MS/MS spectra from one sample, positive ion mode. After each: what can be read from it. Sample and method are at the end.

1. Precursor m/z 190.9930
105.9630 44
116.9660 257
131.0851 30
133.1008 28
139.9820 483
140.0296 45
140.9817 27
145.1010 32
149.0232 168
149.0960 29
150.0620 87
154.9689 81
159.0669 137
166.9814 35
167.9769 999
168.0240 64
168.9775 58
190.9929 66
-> Reads as inorganic or metal-containing ion. Estimated probability 0.80. tR 151 s.

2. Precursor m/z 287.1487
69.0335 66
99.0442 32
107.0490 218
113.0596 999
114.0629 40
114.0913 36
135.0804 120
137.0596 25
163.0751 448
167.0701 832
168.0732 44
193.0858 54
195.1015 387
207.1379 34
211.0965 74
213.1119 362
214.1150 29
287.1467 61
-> Best ion formula, uncertain: C14H23O6+. Estimated probability 0.64. tR 159 s.
Peak assignments: 69.0335: C4H5O+ | 107.0490: C7H7O+ | 113.0596: C6H9O2+ | 135.0804: C9H11O+ | 167.0701: C9H11O3+ | 193.0858: C11H13O3+ (C3H10O3 lost) | 195.1015: C11H15O3+ (C3H8O3 lost) | 211.0965: C11H15O4+ (C3H8O2 lost) | 213.1119: C11H17O4+ (C3H6O2 lost) | 287.1467: C14H23O6+ precursor
Possible structures for C14H22O6 [M+H]+ (probability): C=C(C)C(=O)OCCOCCOCCOC(=O)C(=C)C (11%) | none of these (89%)

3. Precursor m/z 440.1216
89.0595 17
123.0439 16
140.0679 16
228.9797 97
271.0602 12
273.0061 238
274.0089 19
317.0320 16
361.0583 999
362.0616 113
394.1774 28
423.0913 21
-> Likely O=C(OCCOCCO)c1cc(C(=O)OCCOCCO)cc(S(=O)(=O)O)c1 (C16H22O11S, [M+NH4]+). Estimated probability 0.75. tR 152 s.
Peak assignments: 228.9797: C8H5O6S+ | 361.0583: C14H17O9S+ (piece *CCOC(=O)c1cc(C(=O)OCCOCCO)cc(S(=O)(=O)O)c1)
Possible structures for C16H22O11S [M+NH4]+ (probability): O=C(OCCOCCO)c1cc(C(=O)OCCOCCO)cc(S(=O)(=O)O)c1 (75%) | none of these (25%)

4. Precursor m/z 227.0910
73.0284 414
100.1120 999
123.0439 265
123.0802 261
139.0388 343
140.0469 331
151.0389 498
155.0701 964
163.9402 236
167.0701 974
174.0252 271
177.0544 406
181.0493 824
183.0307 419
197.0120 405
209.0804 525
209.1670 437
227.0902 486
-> Composition C11H15O5+; not identified further. Estimated probability 1.00. tR 153 s.
Peak assignments: 73.0284: C3H5O2+ | 123.0439: C7H7O2+ | 123.0802: C8H11O+ | 139.0388: C7H7O3+ (C4H8O2 lost) | 140.0469: C7H8O3+• | 151.0389: C8H7O3+ (C3H8O2 lost) | 155.0701: C8H11O3+ (C3H4O2 lost) | 167.0701: C9H11O3+ (C2H4O2 lost) | 177.0544: C10H9O3+ (CH6O2 lost) | 181.0493: C9H9O4+ (C2H6O lost) | 209.0804: C11H13O4+ (H2O lost) | 227.0902: C11H15O5+ precursor

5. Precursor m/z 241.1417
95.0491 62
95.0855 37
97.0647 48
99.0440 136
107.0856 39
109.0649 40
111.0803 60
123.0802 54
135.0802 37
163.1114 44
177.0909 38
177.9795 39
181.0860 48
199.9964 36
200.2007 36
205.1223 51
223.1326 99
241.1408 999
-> Fragments with one fitting formula: 163.1114 C11H15O+, 135.0802 C9H11O+, 123.0802 C8H11O+, 111.0803 C7H11O+, 109.0649 C7H9O+, 107.0856 C8H11+, 99.0440 C5H7O2+, 97.0647 C6H9O+, 95.0855 C7H11+, 95.0491 C6H7O+. tR 150 s.

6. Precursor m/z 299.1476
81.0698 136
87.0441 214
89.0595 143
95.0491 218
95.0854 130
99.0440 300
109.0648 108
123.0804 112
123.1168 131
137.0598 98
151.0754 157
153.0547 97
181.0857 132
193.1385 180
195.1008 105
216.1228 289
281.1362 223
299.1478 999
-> Best ion formula, uncertain: C15H23O6+. Estimated probability 0.60. tR 159 s.
Peak assignments: 81.0698: C6H9+ | 87.0441: C4H7O2+ | 89.0595: C4H9O2+ | 95.0491: C6H7O+ | 95.0854: C7H11+ | 99.0440: C5H7O2+ | 109.0648: C7H9O+ | 123.0804: C8H11O+ | 123.1168: C9H15+ | 137.0598: C8H9O2+ | 151.0754: C9H11O2+ | 153.0547: C8H9O3+ | 181.0857: C10H13O3+ | 195.1008: C11H15O3+ | 299.1478: C15H23O6+ precursor

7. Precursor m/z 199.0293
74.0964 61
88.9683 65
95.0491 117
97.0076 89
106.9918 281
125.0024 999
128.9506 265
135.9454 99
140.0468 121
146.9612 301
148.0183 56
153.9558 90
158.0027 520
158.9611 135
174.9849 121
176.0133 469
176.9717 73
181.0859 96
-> No confident match or formula. tR 154 s.

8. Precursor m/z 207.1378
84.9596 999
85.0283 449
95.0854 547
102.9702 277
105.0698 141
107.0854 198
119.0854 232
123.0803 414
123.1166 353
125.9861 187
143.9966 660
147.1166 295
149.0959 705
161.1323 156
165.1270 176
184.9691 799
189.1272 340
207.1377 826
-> Composition C13H19O2+; not identified further. Estimated probability 1.00. tR 143 s.
Peak assignments: 85.0283: C4H5O2+ | 95.0854: C7H11+ | 105.0698: C8H9+ | 107.0854: C8H11+ | 119.0854: C9H11+ (C4H8O2 lost) | 123.0803: C8H11O+ (C5H8O lost) | 123.1166: C9H15+ (C4H4O2 lost) | 147.1166: C11H15+ (C2H4O2 lost) | 149.0959: C10H13O+ (C3H6O lost) | 161.1323: C12H17+ (CH2O2 lost) | 165.1270: C11H17O+ (C2H2O lost) | 189.1272: C13H17O+ (H2O lost) | 207.1377: C13H19O2+ precursor

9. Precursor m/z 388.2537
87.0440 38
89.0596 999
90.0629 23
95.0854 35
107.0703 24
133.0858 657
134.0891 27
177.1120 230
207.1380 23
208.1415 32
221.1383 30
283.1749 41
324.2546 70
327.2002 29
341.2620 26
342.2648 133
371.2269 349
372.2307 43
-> Likely Octaethylene glycol, OCCOCCOCCOCCOCCOCCOCCOCCO (C16H34O9, [M+NH4]+). Estimated probability 0.89. tR 156 s.
Peak assignments: 89.0596: C4H9O2+ (piece *CCOCCO) | 133.0858: C6H13O3+ (piece *CCOCCOCCO) | 177.1120: C8H17O4+ (piece *CCOCCOCCOCCO) | 283.1749: C12H27O7+ (piece *OCCOCCOCCOCCOCCOCCO) | 371.2269: C16H35O9+ (NH3 lost)
Possible structures for C16H34O9 [M+NH4]+ (probability): Octaethylene glycol, OCCOCCOCCOCCOCCOCCOCCOCCO (89%) | none of these (11%)

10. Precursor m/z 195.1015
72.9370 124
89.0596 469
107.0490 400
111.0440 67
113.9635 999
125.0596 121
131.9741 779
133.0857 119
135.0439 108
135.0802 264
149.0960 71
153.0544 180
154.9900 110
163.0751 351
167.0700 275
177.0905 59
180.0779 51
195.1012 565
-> Ion C11H15O3+, likely [M+H]+ of C11H14O3; structure open. Estimated probability 0.86. tR 144 s.
Peak assignments: 107.0490: C7H7O+ (C4H8O2 lost) | 111.0440: C6H7O2+ (C5H8O lost) | 125.0596: C7H9O2+ (C4H6O lost) | 135.0439: C8H7O2+ (C3H8O lost) | 135.0802: C9H11O+ (C2H4O2 lost) | 149.0960: C10H13O+ (CH2O2 lost) | 153.0544: C8H9O3+ (C3H6 lost) | 163.0751: C10H11O2+ (CH4O lost) | 167.0700: C9H11O3+ (C2H4 lost) | 177.0905: C11H13O2+ (H2O lost) | 195.1012: C11H15O3+ precursor

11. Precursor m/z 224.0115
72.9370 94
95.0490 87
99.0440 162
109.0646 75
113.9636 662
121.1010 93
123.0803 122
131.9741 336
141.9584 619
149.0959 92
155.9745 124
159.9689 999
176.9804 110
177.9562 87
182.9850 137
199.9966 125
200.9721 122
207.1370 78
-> Probably not a sample metabolite as such: iron adduct ion, FeC7H10N3O2+. Estimated probability 0.86. tR 157 s.

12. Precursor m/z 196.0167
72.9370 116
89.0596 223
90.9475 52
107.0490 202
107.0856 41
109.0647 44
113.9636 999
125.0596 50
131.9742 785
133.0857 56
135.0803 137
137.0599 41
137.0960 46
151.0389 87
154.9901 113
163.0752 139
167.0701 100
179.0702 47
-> Probably not a sample metabolite as such: iron adduct ion, FeC6H10N3O+. Estimated probability 0.52. tR 147 s.

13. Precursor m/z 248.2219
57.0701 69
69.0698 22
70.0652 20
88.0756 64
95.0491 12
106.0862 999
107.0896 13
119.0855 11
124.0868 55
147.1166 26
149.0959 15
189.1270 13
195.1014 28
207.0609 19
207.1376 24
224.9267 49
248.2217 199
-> Ion C13H30NO3+, likely [M+H]+ of C13H29NO3; structure open. Class: Organonitrogen compounds. Estimated probability 0.81. tR 146 s.
Peak assignments: 57.0701: C4H9+ | 88.0756: C4H10NO+ | 106.0862: C4H12NO2+ | 248.2217: C13H30NO3+ precursor

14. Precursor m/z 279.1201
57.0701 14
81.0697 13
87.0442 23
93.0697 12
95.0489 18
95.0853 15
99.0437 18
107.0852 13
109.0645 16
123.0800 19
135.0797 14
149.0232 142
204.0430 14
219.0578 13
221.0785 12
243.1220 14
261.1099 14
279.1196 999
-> Best ion formula, uncertain: C13H20NaO5+. Estimated probability 0.62. tR 151 s.
Peak assignments: 57.0701: C4H9+ | 81.0697: C6H9+ | 87.0442: C4H7O2+ | 93.0697: C7H9+ | 95.0489: C6H7O+ | 95.0853: C7H11+ | 99.0437: C5H7O2+ | 107.0852: C8H11+ | 109.0645: C7H9O+ | 123.0800: C8H11O+ | 135.0797: C9H11O+ | 149.0232: C8H5O3+ | 221.0785: C10H14NaO4+ (C3H6O lost) | 243.1220: C12H19O5+ (CHNa lost) | 261.1099: C13H18NaO4+ (H2O lost) | 279.1196: C13H20NaO5+ precursor

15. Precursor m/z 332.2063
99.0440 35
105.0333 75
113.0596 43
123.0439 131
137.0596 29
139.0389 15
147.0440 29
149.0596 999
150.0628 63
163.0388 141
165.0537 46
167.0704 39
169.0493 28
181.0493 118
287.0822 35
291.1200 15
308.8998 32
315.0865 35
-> Best ion formula, uncertain: C16H30NO6+. A better scan would help confirm this. Estimated probability 0.77. tR 145 s.
Peak assignments: 105.0333: C7H5O+ | 113.0596: C6H9O2+ | 123.0439: C7H7O2+ | 149.0596: C9H9O2+ | 163.0388: C9H7O3+ | 165.0537: C9H9O3+ | 181.0493: C9H9O4+

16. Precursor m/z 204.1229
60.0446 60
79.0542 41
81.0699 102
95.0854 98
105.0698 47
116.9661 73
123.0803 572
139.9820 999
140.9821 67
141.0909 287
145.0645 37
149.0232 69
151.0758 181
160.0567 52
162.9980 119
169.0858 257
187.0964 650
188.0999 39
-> Ion C9H18NO4+, likely [M+NH4]+ of C9H14O4; structure open. Estimated probability 0.98. tR 147 s.
Peak assignments: 79.0542: C6H7+ | 81.0699: C6H9+ | 95.0854: C7H11+ | 105.0698: C8H9+ (CH9NO4 lost) | 123.0803: C8H11O+ (CH7NO3 lost) | 141.0909: C8H13O2+ (CH5NO2 lost) | 151.0758: C9H11O2+ (2 H2O + NH3 lost) | 169.0858: C9H13O3+ (H2O + NH3 lost) | 187.0964: C9H15O4+ (NH3 lost)

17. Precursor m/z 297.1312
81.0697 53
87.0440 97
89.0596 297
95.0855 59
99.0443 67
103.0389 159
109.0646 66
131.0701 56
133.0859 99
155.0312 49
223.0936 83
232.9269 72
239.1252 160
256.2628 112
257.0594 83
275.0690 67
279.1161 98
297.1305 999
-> Best ion formula, uncertain: C13H22NaO6+. This ion alone may not settle the call. Estimated probability 0.78. tR 148 s.
Peak assignments: 81.0697: C6H9+ | 87.0440: C4H7O2+ | 89.0596: C4H9O2+ | 95.0855: C7H11+ | 99.0443: C5H7O2+ | 103.0389: C4H7O3+ | 109.0646: C7H9O+ | 131.0701: C6H11O3+ | 133.0859: C6H13O3+ | 155.0312: C5H8NaO4+ | 223.0936: C10H16NaO4+ (C3H6O2 lost) | 239.1252: C11H20NaO4+ (C2H2O2 lost) | 297.1305: C13H22NaO6+ precursor

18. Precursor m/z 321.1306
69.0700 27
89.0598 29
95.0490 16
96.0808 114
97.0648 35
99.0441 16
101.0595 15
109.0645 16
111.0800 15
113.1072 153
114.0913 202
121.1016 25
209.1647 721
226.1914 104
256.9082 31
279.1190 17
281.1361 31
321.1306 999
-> Best ion formula, uncertain: C15H22NaO6+. This ion alone may not settle the call. Some main peaks are unassigned, so the spectrum may be mixed. tR 157 s.

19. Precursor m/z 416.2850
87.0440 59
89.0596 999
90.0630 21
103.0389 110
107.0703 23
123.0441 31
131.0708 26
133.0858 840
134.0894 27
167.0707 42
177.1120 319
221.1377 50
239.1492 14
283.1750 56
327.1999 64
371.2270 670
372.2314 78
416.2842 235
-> Ion C18H42NO9+, likely [M+NH4]+ of C18H38O9; structure open. Class: Organooxygen compounds. Estimated probability 0.84. tR 156 s.
Peak assignments: 87.0440: C4H7O2+ | 89.0596: C4H9O2+ | 103.0389: C4H7O3+ | 133.0858: C6H13O3+ | 167.0707: C9H11O3+ | 177.1120: C8H17O4+ | 221.1377: C10H21O5+ | 283.1750: C12H27O7+ | 327.1999: C14H31O8+ (C4H11NO lost) | 371.2270: C16H35O9+ (C2H7N lost) | 416.2842: C18H42NO9+ precursor
Possible structures for C18H38O9 [M+NH4]+ (probability): 3,6,9,12,15,18,21,24-octaoxahexacosan-1-ol, CCOCCOCCOCCOCCOCCOCCOCCOCCO (41%) | none of these (59%)

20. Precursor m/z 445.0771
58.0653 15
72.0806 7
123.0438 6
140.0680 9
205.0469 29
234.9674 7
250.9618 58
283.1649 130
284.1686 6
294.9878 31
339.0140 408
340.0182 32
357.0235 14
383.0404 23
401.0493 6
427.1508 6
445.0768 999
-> [M+Na]+ of C16H22O11S; best candidate, uncertain: O=C(OCCOCCO)c1cc(C(=O)OCCOCCO)cc(S(=O)(=O)O)c1. This ion alone may not settle the call. Estimated probability 0.70. tR 152 s.
Peak assignments: 205.0469: C9H10NaO4+ | 294.9878: C10H8NaO7S+ | 339.0140: C12H12NaO8S+ | 383.0404: C14H16NaO9S+ (C2H6O2 lost) | 445.0768: C16H22NaO11S+ precursor

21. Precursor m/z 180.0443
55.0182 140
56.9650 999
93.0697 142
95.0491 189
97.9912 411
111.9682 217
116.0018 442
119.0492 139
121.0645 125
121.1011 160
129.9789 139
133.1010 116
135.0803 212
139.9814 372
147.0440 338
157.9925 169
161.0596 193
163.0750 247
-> Fragments with one fitting formula: 55.0182 C3H3O+. tR 155 s.

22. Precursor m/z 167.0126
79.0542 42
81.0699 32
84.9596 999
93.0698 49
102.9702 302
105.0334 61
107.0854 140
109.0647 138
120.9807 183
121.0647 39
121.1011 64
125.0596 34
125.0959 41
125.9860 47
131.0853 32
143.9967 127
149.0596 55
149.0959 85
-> Reads as inorganic or metal-containing ion. Estimated probability 0.80. tR 144 s.

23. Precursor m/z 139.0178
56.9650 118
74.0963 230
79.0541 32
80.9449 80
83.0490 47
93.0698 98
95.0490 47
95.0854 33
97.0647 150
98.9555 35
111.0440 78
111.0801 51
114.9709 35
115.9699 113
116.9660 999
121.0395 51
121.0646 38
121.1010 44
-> Unknown. tR 151 s.

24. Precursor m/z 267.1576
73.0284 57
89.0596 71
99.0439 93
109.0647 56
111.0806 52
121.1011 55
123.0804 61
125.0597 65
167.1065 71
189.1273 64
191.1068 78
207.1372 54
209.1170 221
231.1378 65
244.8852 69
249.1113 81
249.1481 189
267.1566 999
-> Neutral losses: H2O to 249.1481, C2H4O2 to 207.1372. Fragments with one fitting formula: 125.0597 C7H9O2+, 123.0804 C8H11O+, 121.1011 C9H13+, 111.0806 C7H11O+, 109.0647 C7H9O+, 99.0439 C5H7O2+, 89.0596 C4H9O2+, 73.0284 C3H5O2+. tR 146 s.

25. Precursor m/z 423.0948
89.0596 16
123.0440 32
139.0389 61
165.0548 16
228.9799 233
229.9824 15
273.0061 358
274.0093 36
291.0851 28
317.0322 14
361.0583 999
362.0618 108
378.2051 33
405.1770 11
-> Likely O=C(OCCOCCO)c1cc(C(=O)OCCOCCO)cc(S(=O)(=O)O)c1 (C16H22O11S, [M+H]+). Class: Benzene and substituted derivatives. Estimated probability 0.74. tR 150 s.
Peak assignments: 139.0389: C7H7O3+ | 228.9799: C8H5O6S+ | 273.0061: C10H9O7S+ | 361.0583: C14H17O9S+ (piece *CCOC(=O)c1cc(C(=O)OCCOCCO)cc(S(=O)(=O)O)c1)
Possible structures for C16H22O11S [M+H]+ (probability): O=C(OCCOCCO)c1cc(C(=O)OCCOCCO)cc(S(=O)(=O)O)c1 (74%) | none of these (26%)

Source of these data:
Source given for the study: built environment
Instrument: Q Exactive
Study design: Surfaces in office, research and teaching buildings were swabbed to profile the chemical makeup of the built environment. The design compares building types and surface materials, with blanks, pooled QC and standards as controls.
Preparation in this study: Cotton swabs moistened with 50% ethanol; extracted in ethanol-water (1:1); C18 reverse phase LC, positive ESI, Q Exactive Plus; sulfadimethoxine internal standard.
This injection: material: linoleum surface swab; method: C18 positive ESI Q Exactive Plus; extract: 50% ethanol; setting: office building; surface location: floor_addIfOfficeOrLab
Title: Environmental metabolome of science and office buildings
